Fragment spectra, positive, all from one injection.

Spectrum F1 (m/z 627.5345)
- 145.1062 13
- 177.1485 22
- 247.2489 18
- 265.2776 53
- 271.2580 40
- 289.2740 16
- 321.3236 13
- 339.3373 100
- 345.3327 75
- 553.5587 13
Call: Ion formula probably C41H71O4+. A better scan would help confirm this. Some main peaks are unassigned, so the spectrum may be mixed. RT = 16.5 min

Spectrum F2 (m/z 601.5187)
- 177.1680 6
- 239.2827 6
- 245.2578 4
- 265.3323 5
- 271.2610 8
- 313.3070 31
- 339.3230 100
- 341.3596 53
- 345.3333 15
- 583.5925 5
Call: Ion formula probably C39H69O4+. A better scan would help confirm this. RT = 16.5 min

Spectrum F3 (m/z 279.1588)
- 137.0962 9 C9H13O+
- 149.0235 100 C8H5O3+
- 191.1061 6 C12H15O2+
- 261.2233 6
- 279.1572 30 C16H23O4+ (precursor)
Call: C16H23O4+; most likely C16H22O4 as [M+H]+. No structure assigned. Likely class: Benzene and substituted derivatives. Estimated probability 0.84. RT = 16.6 min.
Ranked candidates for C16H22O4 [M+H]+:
  Dibutyl phthalate, CCCCOC(=O)c1ccccc1C(=O)OCCCC 0.14
  Diisobutyl phthalate, CC(C)COC(=O)c1ccccc1C(=O)OCC(C)C 0.06
  Octyl hydrogen phthalate, CCCCCCCCOC(=O)c1ccccc1C(=O)O 0.05
  something else 0.75

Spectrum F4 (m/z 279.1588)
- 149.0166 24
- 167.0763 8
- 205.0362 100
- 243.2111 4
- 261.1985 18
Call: Ion formula C16H23O4+; adduct and structure open. A better scan would help confirm this. Some main peaks are unassigned, so the spectrum may be mixed. RT = 16.6 min

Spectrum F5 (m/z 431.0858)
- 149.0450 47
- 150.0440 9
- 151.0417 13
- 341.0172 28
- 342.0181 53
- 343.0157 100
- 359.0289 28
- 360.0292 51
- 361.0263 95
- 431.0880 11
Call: Likely metal adduct ion. Estimated probability 0.54. RT = 16.6 min

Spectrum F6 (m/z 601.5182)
- 93.0698 20 C7H9+
- 95.0854 32 C7H11+
- 107.0856 17 C8H11+
- 109.1012 20 C8H13+
- 121.1013 20 C9H13+
- 123.1170 11 C9H15+
- 135.1171 13 C10H15+
- 205.1954 13 C15H25+
- 313.2744 100 C19H37O3+
- 601.5200 43 C39H69O4+ (precursor)
Call: Ion formula probably C39H69O4+. RT = 16.7 min

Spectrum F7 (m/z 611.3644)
- 443.1780 15 C28H28O3P+
- 499.2403 100 C32H36O3P+
- 500.2437 17
- 555.3036 25 C36H44O3P+
- 556.3062 5
Call: Ion formula probably C40H52O3P+. Estimated probability 0.66. RT = 16.7 min.
Ranked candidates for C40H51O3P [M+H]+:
  CC(C)(C)c1ccc(OP(Oc2ccc(-c3ccccc3)cc2)Oc2ccc(C(C)(C)C)cc2C(C)(C)C)c(C(C)(C)C)c1 (in silico) 0.10
  something else 0.90

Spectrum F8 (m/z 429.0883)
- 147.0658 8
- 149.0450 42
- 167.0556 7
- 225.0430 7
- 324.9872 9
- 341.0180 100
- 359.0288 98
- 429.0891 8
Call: Likely siloxane background ion. Estimated probability 0.95. RT = 16.7 min

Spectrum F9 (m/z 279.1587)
- 95.0851 4 C7H11+
- 109.1010 7 C8H13+
- 121.1014 6 C9H13+
- 123.1168 5 C9H15+
- 137.0964 11 C9H13O+
- 139.1115 5 C9H15O+
- 149.0234 100 C8H5O3+
- 191.1055 4
- 261.2239 5
- 279.1559 22 C16H23O4+ (precursor)
Call: C16H23O4+; most likely C16H22O4 as [M+H]+. No structure assigned. Likely class: Benzene and substituted derivatives. Estimated probability 0.95. RT = 16.8 min.
Ranked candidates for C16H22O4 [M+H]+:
  Dibutyl phthalate, CCCCOC(=O)c1ccccc1C(=O)OCCCC 0.30
  Diisobutyl phthalate, CC(C)COC(=O)c1ccccc1C(=O)OCC(C)C 0.07
  MEHP, CCCCC(CC)COC(=O)c1ccccc1C(=O)O 0.05
  something else 0.58

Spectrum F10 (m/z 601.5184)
- 93.0697 37 C7H9+
- 95.0854 47 C7H11+
- 107.0855 26 C8H11+
- 109.1012 30 C8H13+
- 121.1012 27 C9H13+
- 135.1171 17 C10H15+
- 177.1640 22 C13H21+
- 313.2742 45 C19H37O3+
- 341.3055 100 C21H41O3+
- 601.5197 64 C39H69O4+ (precursor)
Call: Ion formula probably C39H69O4+. RT = 16.8 min

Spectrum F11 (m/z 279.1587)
- 109.1012 7 C8H13+
- 137.0964 10 C9H13O+
- 149.0235 100 C8H5O3+
- 191.1047 6
- 191.1421 5 C13H19O+
- 261.2203 9
- 279.1572 34 C16H23O4+ (precursor)
Call: C16H23O4+; most likely C16H22O4 as [M+H]+. No structure assigned. Likely class: Benzene and substituted derivatives. Estimated probability 0.95. RT = 17.0 min.
Ranked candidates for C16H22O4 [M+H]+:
  Dibutyl phthalate, CCCCOC(=O)c1ccccc1C(=O)OCCCC 0.30
  Diisobutyl phthalate, CC(C)COC(=O)c1ccccc1C(=O)OCC(C)C 0.07
  MEHP, CCCCC(CC)COC(=O)c1ccccc1C(=O)O 0.05
  something else 0.58

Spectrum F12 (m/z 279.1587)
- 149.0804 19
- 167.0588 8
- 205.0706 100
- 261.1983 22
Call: Ion formula probably C16H23O4+. Some main peaks are unassigned, so the spectrum may be mixed. RT = 17.0 min

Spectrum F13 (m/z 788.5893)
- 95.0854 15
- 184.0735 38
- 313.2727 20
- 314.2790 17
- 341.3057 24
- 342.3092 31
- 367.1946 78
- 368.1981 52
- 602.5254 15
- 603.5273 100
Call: By mass alone: 95.0854 C7H11+. No formula scored well. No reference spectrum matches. RT = 17.1 min

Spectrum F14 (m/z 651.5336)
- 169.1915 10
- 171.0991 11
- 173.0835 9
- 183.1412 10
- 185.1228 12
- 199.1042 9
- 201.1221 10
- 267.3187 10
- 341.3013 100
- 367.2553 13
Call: Ion formula C43H71O4+; adduct and structure open. A better scan would help confirm this. Some main peaks are unassigned, so the spectrum may be mixed. RT = 17.1 min

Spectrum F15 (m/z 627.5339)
- 91.0540 26 C7H7+
- 93.0697 41 C7H9+
- 95.0853 66 C7H11+
- 107.0855 31 C8H11+
- 109.1012 42 C8H13+
- 121.1012 40 C9H13+
- 135.1170 28 C10H15+
- 339.2896 49 C21H39O3+
- 341.3053 100 C21H41O3+
- 627.5347 45 C41H71O4+ (precursor)
Call: Ion formula probably C41H71O4+. RT = 17.2 min

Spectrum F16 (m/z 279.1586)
- 137.0965 12 C9H13O+
- 149.0234 100 C8H5O3+
- 191.1066 4 C12H15O2+
- 261.2196 6
- 279.1566 32 C16H23O4+ (precursor)
Call: C16H23O4+; most likely C16H22O4 as [M+H]+. No structure assigned. Likely class: Benzene and substituted derivatives. Estimated probability 0.94. RT = 17.2 min.
Ranked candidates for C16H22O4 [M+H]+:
  Dibutyl phthalate, CCCCOC(=O)c1ccccc1C(=O)OCCCC 0.30
  Diisobutyl phthalate, CC(C)COC(=O)c1ccccc1C(=O)OCC(C)C 0.07
  MEHP, CCCCC(CC)COC(=O)c1ccccc1C(=O)O 0.05
  something else 0.58

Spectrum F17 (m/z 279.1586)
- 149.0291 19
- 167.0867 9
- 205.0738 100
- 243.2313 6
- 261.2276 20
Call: Ion formula C16H23O4+; adduct and structure open. A better scan would help confirm this. Some main peaks are unassigned, so the spectrum may be mixed. RT = 17.2 min

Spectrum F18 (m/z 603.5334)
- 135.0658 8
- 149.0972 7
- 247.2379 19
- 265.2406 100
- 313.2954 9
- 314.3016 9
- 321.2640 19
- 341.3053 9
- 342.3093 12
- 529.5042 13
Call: Ion formula probably C39H71O4+. Some main peaks are unassigned, so the spectrum may be mixed. RT = 17.2 min

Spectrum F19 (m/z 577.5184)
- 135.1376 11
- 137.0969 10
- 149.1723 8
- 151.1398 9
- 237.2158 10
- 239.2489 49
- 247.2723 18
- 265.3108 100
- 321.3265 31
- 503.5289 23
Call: Ion formula C37H69O4+; adduct and structure open. A better scan would help confirm this. Some main peaks are unassigned, so the spectrum may be mixed. RT = 17.2 min

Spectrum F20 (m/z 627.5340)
- 91.0541 19 C7H7+
- 93.0697 12 C7H9+
- 95.0854 31 C7H11+
- 105.0699 16 C8H9+
- 109.1012 19 C8H13+
- 119.0857 24 C9H11+
- 133.1014 19 C10H13+
- 203.1799 20 C15H23+
- 341.3055 100 C21H41O3+
- 627.5352 40 C41H71O4+ (precursor)
Call: Ion formula probably C41H71O4+. RT = 17.3 min

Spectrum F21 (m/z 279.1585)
- 123.0790 5
- 135.1180 4
- 137.0966 10 C9H13O+
- 149.0234 100 C8H5O3+
- 261.2221 8
- 279.1579 21 C16H23O4+ (precursor)
Call: C16H23O4+; most likely C16H22O4 as [M+H]+. No structure assigned. Likely class: Benzene and substituted derivatives. Estimated probability 0.95. RT = 17.5 min.
Ranked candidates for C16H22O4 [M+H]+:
  Dibutyl phthalate, CCCCOC(=O)c1ccccc1C(=O)OCCCC 0.30
  Diisobutyl phthalate, CC(C)COC(=O)c1ccccc1C(=O)OCC(C)C 0.07
  MEHP, CCCCC(CC)COC(=O)c1ccccc1C(=O)O 0.05
  something else 0.58

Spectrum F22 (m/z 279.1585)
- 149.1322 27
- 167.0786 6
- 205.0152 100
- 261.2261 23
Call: Ion formula C16H23O4+; adduct and structure open. A better scan would help confirm this. Some main peaks are unassigned, so the spectrum may be mixed. RT = 17.5 min

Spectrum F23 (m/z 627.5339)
- 91.0540 21 C7H7+
- 93.0697 18 C7H9+
- 95.0853 42 C7H11+
- 105.0698 20 C8H9+
- 109.1011 25 C8H13+
- 119.0856 29 C9H11+
- 133.1013 21 C10H13+
- 203.1796 21 C15H23+
- 341.3054 100 C21H41O3+
- 627.5351 63 C41H71O4+ (precursor)
Call: Ion formula probably C41H71O4+. RT = 17.6 min

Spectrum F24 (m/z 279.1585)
- 137.0959 10 C9H13O+
- 149.0235 100 C8H5O3+
- 173.1340 5
- 261.1855 5
- 279.1577 24 C16H23O4+ (precursor)
Call: C16H23O4+; most likely C16H22O4 as [M+H]+. No structure assigned. Estimated probability 0.96. RT = 17.6 min.
Ranked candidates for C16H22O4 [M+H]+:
  Dibutyl phthalate, CCCCOC(=O)c1ccccc1C(=O)OCCCC 0.30
  Diisobutyl phthalate, CC(C)COC(=O)c1ccccc1C(=O)OCC(C)C 0.07
  MEHP, CCCCC(CC)COC(=O)c1ccccc1C(=O)O 0.05
  something else 0.58

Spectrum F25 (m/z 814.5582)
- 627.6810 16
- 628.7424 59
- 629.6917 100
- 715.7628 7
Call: Ion formula probably C44H81NO10P+. Some main peaks are unassigned, so the spectrum may be mixed. RT = 17.7 min

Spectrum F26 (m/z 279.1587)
- 109.1013 5 C8H13+
- 137.0963 8 C9H13O+
- 149.0234 100 C8H5O3+
- 261.1506 5
- 261.2223 5
- 279.1575 27 C16H23O4+ (precursor)
Call: C16H23O4+; most likely C16H22O4 as [M+H]+. No structure assigned. A better scan would help confirm this. Estimated probability 0.92. RT = 17.8 min.
Ranked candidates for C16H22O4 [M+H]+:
  Dibutyl phthalate, CCCCOC(=O)c1ccccc1C(=O)OCCCC 0.30
  Diisobutyl phthalate, CC(C)COC(=O)c1ccccc1C(=O)OCC(C)C 0.06
  MEHP, CCCCC(CC)COC(=O)c1ccccc1C(=O)O 0.05
  Octyl hydrogen phthalate, CCCCCCCCOC(=O)c1ccccc1C(=O)O 0.05
  something else 0.54

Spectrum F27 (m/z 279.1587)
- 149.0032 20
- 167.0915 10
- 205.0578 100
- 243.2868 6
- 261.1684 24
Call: Ion formula C16H23O4+; adduct and structure open. A better scan would help confirm this. Some main peaks are unassigned, so the spectrum may be mixed. RT = 17.8 min

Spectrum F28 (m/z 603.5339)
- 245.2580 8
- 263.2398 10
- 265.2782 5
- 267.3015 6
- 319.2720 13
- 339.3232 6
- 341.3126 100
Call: Ion formula C39H71O4+; adduct and structure open. A better scan would help confirm this. Some main peaks are unassigned, so the spectrum may be mixed. RT = 17.9 min

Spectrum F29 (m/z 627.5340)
- 91.0540 26 C7H7+
- 93.0697 26 C7H9+
- 95.0853 47 C7H11+
- 105.0698 22 C8H9+
- 109.1012 29 C8H13+
- 119.0856 28 C9H11+
- 133.1013 21 C10H13+
- 203.1797 23 C15H23+
- 341.3054 100 C21H41O3+
- 627.5350 82 C41H71O4+ (precursor)
Call: Ion formula probably C41H71O4+. RT = 17.9 min

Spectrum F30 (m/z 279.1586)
- 109.1012 6 C8H13+
- 123.1165 5 C9H15+
- 137.0962 9 C9H13O+
- 139.1130 4
- 149.0234 100 C8H5O3+
- 261.2220 4
- 279.1567 28 C16H23O4+ (precursor)
Call: [M+H]+ of C16H22O4; a weak lead is Dibutyl phthalate, CCCCOC(=O)c1ccccc1C(=O)OCCCC or something close to it. Likely class: Benzene and substituted derivatives. Estimated probability 0.50. RT = 18.0 min.
Ranked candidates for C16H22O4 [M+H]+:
  Dibutyl phthalate, CCCCOC(=O)c1ccccc1C(=O)OCCCC 0.50
  Diisobutyl phthalate, CC(C)COC(=O)c1ccccc1C(=O)OCC(C)C 0.07
  MEHP, CCCCC(CC)COC(=O)c1ccccc1C(=O)O 0.05
  something else 0.38

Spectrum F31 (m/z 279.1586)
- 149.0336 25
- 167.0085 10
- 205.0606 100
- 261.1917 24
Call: Ion formula C16H23O4+; adduct and structure open. A better scan would help confirm this. Some main peaks are unassigned, so the spectrum may be mixed. RT = 18.0 min

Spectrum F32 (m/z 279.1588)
- 109.1006 4 C8H13+
- 137.0957 9 C9H13O+
- 149.0235 100 C8H5O3+
- 163.1132 5
- 221.1165 5 C13H17O3+
- 261.2250 5
- 279.1562 26 C16H23O4+ (precursor)
Call: [M+H]+ of C16H22O4; a weak lead is Dibutyl phthalate, CCCCOC(=O)c1ccccc1C(=O)OCCCC or something close to it. Likely class: Benzene and substituted derivatives. Estimated probability 0.50. RT = 18.1 min.
Ranked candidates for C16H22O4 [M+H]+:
  Dibutyl phthalate, CCCCOC(=O)c1ccccc1C(=O)OCCCC 0.50
  Diisobutyl phthalate, CC(C)COC(=O)c1ccccc1C(=O)OCC(C)C 0.07
  MEHP, CCCCC(CC)COC(=O)c1ccccc1C(=O)O 0.05
  something else 0.38

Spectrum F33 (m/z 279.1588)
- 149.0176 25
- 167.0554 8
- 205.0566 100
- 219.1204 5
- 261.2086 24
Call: Ion formula C16H23O4+; adduct and structure open. A better scan would help confirm this. Some main peaks are unassigned, so the spectrum may be mixed. RT = 18.1 min

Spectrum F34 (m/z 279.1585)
- 109.1012 6 C8H13+
- 121.1026 4
- 137.0958 11 C9H13O+
- 149.0233 100 C8H5O3+
- 261.1481 6 C16H21O3+
- 261.2210 6
- 279.1575 27 C16H23O4+ (precursor)
Call: C16H23O4+; most likely C16H22O4 as [M+H]+. No structure assigned. Estimated probability 0.96. RT = 18.3 min.
Ranked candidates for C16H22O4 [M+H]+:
  Dibutyl phthalate, CCCCOC(=O)c1ccccc1C(=O)OCCCC 0.30
  Diisobutyl phthalate, CC(C)COC(=O)c1ccccc1C(=O)OCC(C)C 0.07
  MEHP, CCCCC(CC)COC(=O)c1ccccc1C(=O)O 0.05
  something else 0.58

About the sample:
Species: Homo sapiens
MS platform: LTQ Orbitrap Velos
Treatment: Ebola virus infection
Method: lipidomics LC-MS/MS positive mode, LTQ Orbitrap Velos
Material: hepatocarcinoma cell line cells
Time: 72 h
Extract: chloroform/methanol lipid phase (MPLEx)
Data set: Hepatocarcinoma cell line Lipidome response to Ebola (GNPS)
Keywords: omics, lipidomics, Ebola
MassIVE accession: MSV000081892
